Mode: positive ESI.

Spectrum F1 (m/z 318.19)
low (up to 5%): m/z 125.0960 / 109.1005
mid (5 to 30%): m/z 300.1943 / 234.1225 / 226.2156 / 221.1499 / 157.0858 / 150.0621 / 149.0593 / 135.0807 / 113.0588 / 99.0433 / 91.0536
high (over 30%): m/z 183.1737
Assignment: Fragments with one fitting formula: 157.0858 C8H13O3+, 135.0807 C9H11O+, 91.0536 C7H7+. Formula: undetermined. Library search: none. Retention time: 482 s.

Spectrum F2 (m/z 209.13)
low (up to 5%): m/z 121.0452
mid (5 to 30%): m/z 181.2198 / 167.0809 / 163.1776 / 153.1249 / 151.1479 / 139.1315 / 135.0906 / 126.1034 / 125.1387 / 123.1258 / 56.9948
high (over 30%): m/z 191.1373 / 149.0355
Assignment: Formula: undetermined. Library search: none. Retention time: 505 s.

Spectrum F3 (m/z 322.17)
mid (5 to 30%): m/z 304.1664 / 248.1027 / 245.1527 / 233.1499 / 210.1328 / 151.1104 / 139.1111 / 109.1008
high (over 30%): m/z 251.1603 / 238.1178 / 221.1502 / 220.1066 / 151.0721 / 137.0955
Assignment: Fragments with one fitting formula: 109.1008 C8H13+. Formula: undetermined. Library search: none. Retention time: 511 s.

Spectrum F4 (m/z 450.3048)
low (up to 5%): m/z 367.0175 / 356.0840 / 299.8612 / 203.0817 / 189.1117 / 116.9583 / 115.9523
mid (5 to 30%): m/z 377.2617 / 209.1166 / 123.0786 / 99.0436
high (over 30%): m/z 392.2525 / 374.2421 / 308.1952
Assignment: Formula: undetermined. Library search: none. Retention time: 515 s.

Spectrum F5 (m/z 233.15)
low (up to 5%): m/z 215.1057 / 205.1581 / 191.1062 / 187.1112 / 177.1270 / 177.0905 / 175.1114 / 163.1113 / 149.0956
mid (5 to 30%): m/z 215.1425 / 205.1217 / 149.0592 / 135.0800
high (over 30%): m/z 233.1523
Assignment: Fragments with one fitting formula: 163.1113 C11H15O+. Formula: undetermined. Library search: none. Retention time: 521 s.

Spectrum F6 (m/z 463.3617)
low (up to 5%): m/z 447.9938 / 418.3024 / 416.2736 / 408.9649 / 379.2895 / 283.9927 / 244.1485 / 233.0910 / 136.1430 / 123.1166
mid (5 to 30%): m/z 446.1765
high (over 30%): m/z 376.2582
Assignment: Formula: undetermined. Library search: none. Retention time: 533 s.

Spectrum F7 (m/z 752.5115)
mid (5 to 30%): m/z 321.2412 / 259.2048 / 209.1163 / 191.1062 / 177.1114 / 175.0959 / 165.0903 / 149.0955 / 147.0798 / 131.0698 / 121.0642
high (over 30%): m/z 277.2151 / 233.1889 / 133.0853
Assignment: Formula: undetermined. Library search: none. Retention time: 554 s.

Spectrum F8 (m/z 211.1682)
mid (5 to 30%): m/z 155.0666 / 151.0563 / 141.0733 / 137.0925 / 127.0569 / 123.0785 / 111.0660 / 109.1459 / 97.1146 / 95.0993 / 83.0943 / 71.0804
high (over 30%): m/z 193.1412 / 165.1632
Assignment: Fragments with one fitting formula: 165.1632 C12H21+. Formula: undetermined. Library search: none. Retention time: 562 s.

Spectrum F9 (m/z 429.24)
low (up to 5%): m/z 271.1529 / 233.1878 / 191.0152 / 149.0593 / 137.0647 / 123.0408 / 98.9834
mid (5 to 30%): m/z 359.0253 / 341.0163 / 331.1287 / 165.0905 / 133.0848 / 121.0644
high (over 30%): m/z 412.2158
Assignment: Formula: undetermined. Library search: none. Retention time: 563 s.

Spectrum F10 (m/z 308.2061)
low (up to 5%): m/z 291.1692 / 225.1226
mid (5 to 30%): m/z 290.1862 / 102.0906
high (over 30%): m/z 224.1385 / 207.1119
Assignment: Formula: undetermined. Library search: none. Retention time: 566 s.

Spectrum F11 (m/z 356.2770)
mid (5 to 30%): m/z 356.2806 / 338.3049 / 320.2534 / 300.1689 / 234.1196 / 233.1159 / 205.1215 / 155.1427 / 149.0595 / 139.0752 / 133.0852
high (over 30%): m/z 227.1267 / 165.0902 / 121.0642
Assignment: Fragments with one fitting formula: 155.1427 C10H19O+. Formula: undetermined. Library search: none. Retention time: 566 s.

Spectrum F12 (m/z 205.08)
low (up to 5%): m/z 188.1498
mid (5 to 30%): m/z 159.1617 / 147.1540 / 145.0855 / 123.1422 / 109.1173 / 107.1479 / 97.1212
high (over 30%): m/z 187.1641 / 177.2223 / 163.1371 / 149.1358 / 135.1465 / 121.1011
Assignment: Formula: undetermined. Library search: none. Retention time: 595 s.

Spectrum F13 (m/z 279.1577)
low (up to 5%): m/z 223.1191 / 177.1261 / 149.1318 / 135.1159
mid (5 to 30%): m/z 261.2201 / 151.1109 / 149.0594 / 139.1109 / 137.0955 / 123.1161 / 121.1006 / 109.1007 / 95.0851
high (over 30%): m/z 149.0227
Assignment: Fragments with one fitting formula: 123.1161 C9H15+, 121.1006 C9H13+, 109.1007 C8H13+, 95.0851 C7H11+. Formula: undetermined. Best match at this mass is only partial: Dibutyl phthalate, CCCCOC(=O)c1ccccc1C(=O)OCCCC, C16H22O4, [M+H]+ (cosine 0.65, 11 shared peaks). Retention time: 600 s.

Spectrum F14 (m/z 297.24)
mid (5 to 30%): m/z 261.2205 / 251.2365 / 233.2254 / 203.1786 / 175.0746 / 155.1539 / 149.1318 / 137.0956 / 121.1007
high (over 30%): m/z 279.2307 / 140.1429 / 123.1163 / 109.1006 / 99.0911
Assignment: Fragments with one fitting formula: 149.1318 C11H17+, 123.1163 C9H15+, 121.1007 C9H13+, 109.1006 C8H13+. Formula: undetermined. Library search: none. Retention time: 600 s.

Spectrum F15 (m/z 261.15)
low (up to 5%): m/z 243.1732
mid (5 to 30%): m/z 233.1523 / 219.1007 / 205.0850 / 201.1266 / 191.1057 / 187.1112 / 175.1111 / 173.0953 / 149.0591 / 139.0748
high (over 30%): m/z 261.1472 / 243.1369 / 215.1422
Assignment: Probably not a sample metabolite as such: calcium adduct ion, CaC13H23N3+. Retention time: 601 s.

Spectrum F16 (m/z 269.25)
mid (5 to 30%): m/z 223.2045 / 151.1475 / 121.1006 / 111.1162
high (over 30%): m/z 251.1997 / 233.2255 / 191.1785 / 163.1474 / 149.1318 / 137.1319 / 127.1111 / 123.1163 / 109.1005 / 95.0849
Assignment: Formula: undetermined. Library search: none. Retention time: 607 s.

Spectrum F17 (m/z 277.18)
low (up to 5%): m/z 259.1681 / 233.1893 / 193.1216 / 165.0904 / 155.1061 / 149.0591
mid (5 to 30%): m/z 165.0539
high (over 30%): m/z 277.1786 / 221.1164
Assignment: Formula: undetermined. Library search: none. Retention time: 613 s.

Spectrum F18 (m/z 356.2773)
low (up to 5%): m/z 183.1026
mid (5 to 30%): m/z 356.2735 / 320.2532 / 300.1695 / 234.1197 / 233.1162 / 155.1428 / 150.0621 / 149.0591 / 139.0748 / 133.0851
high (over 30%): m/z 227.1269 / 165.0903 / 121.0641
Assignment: Fragments with one fitting formula: 155.1428 C10H19O+. Formula: undetermined. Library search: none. Retention time: 633 s.

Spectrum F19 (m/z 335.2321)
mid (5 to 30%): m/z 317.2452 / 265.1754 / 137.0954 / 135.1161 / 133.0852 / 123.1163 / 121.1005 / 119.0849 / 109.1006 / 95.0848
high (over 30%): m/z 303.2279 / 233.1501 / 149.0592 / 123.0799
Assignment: Fragments with one fitting formula: 135.1161 C10H15+, 123.1163 C9H15+, 121.1005 C9H13+, 119.0849 C9H11+, 109.1006 C8H13+, 95.0848 C7H11+. Formula: undetermined. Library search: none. Retention time: 635 s.

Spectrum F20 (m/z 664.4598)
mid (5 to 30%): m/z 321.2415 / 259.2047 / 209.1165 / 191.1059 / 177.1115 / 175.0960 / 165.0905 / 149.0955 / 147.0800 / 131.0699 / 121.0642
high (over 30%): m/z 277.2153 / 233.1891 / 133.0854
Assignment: Fragments with one fitting formula: 131.0699 C6H11O3+. Formula: undetermined. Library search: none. Retention time: 658 s.

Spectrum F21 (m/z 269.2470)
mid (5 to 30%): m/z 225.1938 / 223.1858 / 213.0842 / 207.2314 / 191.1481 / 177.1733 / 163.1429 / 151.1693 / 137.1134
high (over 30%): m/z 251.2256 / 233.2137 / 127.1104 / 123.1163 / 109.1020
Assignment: Fragments with one fitting formula: 123.1163 C9H15+. Formula: undetermined. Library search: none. Retention time: 669 s.

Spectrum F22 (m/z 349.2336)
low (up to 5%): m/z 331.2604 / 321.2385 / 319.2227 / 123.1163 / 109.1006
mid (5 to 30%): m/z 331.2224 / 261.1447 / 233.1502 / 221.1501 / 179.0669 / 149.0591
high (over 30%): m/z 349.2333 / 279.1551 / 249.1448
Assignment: Formula: undetermined. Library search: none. Retention time: 687 s.

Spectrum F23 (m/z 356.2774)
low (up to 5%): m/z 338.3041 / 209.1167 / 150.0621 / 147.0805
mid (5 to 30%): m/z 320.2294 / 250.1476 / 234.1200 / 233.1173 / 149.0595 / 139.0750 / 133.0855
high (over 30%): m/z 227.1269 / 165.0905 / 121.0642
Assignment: Formula: undetermined. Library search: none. Retention time: 697 s.

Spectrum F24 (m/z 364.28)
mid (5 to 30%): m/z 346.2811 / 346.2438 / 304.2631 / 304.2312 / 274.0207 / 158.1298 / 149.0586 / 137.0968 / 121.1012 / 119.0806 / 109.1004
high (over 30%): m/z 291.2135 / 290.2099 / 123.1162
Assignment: Fragments with one fitting formula: 123.1162 C9H15+, 121.1012 C9H13+, 119.0806 C4H11N2O2+, 109.1004 C8H13+. Formula: undetermined. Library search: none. Retention time: 701 s.

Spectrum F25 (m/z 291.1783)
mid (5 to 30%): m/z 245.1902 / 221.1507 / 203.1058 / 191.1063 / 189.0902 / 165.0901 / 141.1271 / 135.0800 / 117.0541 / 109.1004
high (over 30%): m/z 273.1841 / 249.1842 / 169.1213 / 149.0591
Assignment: Fragments with one fitting formula: 141.1271 C9H17O+, 117.0541 C5H9O3+, 109.1004 C8H13+. Formula: undetermined. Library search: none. Retention time: 705 s.

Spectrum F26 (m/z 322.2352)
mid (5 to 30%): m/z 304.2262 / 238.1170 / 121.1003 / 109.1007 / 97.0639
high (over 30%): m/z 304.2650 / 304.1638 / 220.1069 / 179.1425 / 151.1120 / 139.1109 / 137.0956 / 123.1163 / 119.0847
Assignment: Fragments with one fitting formula: 123.1163 C9H15+, 121.1003 C9H13+, 119.0847 C9H11+, 109.1007 C8H13+. Formula: undetermined. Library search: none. Retention time: 706 s.

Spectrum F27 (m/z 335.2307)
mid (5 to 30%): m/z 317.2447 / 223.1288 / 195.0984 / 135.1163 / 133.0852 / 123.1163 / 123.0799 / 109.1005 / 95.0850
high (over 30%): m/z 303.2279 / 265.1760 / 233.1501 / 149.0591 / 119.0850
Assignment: Fragments with one fitting formula: 135.1163 C10H15+, 123.1163 C9H15+, 119.0850 C9H11+, 109.1005 C8H13+, 95.0850 C7H11+. Formula: undetermined. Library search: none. Retention time: 707 s.

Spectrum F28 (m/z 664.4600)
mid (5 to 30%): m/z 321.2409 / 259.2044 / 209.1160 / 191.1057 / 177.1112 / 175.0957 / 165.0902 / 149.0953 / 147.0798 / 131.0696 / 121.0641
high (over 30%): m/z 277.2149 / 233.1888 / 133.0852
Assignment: Formula: undetermined. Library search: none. Retention time: 725 s.

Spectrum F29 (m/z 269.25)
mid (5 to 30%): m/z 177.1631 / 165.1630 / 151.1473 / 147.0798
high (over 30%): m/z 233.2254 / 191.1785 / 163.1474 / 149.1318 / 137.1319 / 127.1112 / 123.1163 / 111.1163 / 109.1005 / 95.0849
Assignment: Formula: undetermined. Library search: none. Retention time: 728 s.

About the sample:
Species: Homo sapiens
MS platform: LTQ Orbitrap Velos
Preparation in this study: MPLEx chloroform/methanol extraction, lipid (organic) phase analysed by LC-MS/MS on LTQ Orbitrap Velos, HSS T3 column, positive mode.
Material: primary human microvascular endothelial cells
Treatment: icMERS-CoV infection
Method: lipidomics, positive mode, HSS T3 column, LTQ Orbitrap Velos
Time: 0 h
Extract: MPLEx chloroform phase (lipids)
Study: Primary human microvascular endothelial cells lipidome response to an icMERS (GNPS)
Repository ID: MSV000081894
